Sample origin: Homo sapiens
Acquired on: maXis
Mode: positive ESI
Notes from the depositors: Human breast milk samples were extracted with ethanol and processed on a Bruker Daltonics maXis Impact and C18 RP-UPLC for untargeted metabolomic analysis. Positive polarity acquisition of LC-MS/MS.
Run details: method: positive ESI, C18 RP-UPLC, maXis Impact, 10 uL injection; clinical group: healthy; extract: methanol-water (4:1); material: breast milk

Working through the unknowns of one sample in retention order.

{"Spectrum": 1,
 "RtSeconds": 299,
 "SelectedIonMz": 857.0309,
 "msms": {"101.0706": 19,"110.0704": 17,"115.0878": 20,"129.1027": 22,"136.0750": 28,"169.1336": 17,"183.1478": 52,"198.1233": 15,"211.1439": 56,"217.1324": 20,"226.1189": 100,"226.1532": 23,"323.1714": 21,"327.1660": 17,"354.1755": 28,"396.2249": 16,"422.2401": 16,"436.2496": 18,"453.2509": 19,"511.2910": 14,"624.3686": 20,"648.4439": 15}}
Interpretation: Fragments with one fitting formula: 169.1336 C9H17N2O+, 129.1027 C6H13N2O+, 110.0704 C5H8N3+, 101.0706 C4H9N2O+.

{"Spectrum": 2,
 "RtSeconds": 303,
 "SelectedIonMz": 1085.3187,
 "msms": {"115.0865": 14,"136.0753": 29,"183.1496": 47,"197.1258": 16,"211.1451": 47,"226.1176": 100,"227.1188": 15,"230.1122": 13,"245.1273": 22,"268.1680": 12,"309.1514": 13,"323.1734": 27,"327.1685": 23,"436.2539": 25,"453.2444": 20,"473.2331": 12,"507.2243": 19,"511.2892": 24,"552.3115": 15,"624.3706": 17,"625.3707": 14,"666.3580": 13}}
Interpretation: Fragments with one fitting formula: 115.0865 C5H11N2O+.

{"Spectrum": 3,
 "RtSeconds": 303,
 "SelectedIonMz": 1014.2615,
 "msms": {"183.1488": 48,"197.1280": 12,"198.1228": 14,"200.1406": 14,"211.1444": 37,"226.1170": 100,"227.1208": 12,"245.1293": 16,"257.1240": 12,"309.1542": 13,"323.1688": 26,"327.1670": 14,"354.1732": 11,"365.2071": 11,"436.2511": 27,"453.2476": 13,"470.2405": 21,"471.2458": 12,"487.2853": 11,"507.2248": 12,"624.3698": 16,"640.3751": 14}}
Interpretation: No annotation.

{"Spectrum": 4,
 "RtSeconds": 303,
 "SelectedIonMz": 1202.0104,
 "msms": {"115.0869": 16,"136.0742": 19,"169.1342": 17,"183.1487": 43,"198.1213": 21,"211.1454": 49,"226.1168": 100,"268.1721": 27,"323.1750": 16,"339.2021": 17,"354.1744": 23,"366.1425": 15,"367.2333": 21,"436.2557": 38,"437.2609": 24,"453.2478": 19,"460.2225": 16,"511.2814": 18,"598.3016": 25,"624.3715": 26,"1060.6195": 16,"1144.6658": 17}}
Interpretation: Fragments with one fitting formula: 169.1342 C9H17N2O+, 115.0869 C5H11N2O+.
